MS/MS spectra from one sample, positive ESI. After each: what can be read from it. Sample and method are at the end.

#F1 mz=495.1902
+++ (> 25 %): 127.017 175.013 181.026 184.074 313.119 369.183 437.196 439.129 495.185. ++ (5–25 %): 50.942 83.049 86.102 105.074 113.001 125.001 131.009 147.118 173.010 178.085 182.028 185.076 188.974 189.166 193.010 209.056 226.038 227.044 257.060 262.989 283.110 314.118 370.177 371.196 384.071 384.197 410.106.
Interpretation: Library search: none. No confident formula. Mass differences fit C4H8 to 439.129. Fragments with one fitting formula: 147.118 C11H15+. RT = 376 s

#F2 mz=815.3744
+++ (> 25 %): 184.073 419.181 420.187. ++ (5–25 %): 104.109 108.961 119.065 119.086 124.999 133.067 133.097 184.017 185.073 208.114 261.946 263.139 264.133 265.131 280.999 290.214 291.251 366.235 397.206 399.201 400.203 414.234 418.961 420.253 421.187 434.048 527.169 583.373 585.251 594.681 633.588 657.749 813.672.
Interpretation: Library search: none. No confident formula. Fragments with one fitting formula: 133.097 C5H13N2O2+, 119.086 C9H11+. RT = 431 s

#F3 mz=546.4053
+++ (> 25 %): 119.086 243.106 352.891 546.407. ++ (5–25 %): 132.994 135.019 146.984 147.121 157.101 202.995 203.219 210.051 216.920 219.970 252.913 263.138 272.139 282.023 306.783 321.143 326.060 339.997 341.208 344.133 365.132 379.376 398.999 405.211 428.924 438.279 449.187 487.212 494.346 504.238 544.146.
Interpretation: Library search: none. No confident formula. Fragments with one fitting formula: 157.101 C12H13+, 119.086 C9H11+. RT = 500 s

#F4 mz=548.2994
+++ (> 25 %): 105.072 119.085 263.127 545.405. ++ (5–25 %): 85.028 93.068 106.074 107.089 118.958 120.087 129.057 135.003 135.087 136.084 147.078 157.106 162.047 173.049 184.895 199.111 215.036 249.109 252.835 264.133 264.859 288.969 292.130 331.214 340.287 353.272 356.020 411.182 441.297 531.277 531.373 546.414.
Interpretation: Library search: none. No confident formula. Fragments with one fitting formula: 85.028 C4H5O2+. RT = 503 s

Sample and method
Organism or sample type: Homo sapiens
Mass spectrometer: maXis
This injection: method: C18 reversed-phase, positive ESI, maXis qTOF; material: mouth rinse
Study: Cross Sectional CF Sputum Samples
